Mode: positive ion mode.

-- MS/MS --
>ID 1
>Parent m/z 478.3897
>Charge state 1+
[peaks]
88.1122 [1000] [C5H14N+]
Call: Ion formula probably C29H52NO4+. Likely class: Steroids and steroid derivatives. tR 9.8 min. Collision energy 30.

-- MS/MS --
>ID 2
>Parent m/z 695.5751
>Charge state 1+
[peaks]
695.5747 [1000] [C47H76NaO2+ (precursor)]
301.2145 [41] [C18H30NaO2+]
173.8847 [10]
Call: [M+Na]+ of C47H76O2; a weak lead is SE 29:2/18:3, CCC=CCC=CCC=CCCCCCCCC(=O)OC1CCC2(C)C(=CCC3C2CCC2(C)C(C(C)C=CC(CC)C(C)C)CCC32)C1 or something close to it. tR 9.8 min. Collision energy 30.
Chance of each structure for C47H76O2 [M+Na]+: 22% SE 29:2/18:3, CCC=CCC=CCC=CCCCCCCCC(=O)OC1CCC2(C)C(=CCC3C2CCC2(C)C(C(C)C=CC(CC)C(C)C)CCC32)C1; 4% CCC=CCC=CCC=CCCCCCCCC(=O)OC1CCC23CC24CCC2(C)C(C(C)CCC=C(C)C)CCC2(C)C4CCC3C1C (in silico); 74% none of these

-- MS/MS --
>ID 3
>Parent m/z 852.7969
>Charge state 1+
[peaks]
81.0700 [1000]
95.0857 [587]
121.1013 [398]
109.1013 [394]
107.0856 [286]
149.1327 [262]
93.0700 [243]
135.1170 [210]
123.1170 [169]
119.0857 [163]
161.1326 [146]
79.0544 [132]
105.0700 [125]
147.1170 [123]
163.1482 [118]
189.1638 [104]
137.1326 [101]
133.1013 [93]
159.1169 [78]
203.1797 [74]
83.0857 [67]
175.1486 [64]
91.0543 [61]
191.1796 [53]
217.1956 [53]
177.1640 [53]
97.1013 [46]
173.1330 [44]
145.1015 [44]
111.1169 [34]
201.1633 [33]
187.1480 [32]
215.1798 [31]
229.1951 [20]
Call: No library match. Formula: undetermined. Small ions: 163.1482 C12H19+, 161.1326 C12H17+, 159.1169 C12H15+, 149.1327 C11H17+, 147.1170 C11H15+, 137.1326 C10H17+, 135.1170 C10H15+, 133.1013 C10H13+, 123.1170 C9H15+, 119.0857 C9H11+, 109.1013 C8H13+, 107.0856 C8H11+, 105.0700 C8H9+, 95.0857 C7H11+, 93.0700 C7H9+, 91.0543 C7H7+, 83.0857 C6H11+, 81.0700 C6H9+, 79.0544 C6H7+. tR 9.8 min. Collision energy 30.

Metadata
Organism: Arabidopsis thaliana
Mass spectrometer: Thermo Q Exactive HF hybrid Orbitrap
Method: lipidomics, CSH C18, positive mode
Material: plant tissue
Data set: Arabidopsis Nit1 knockout metabolomics
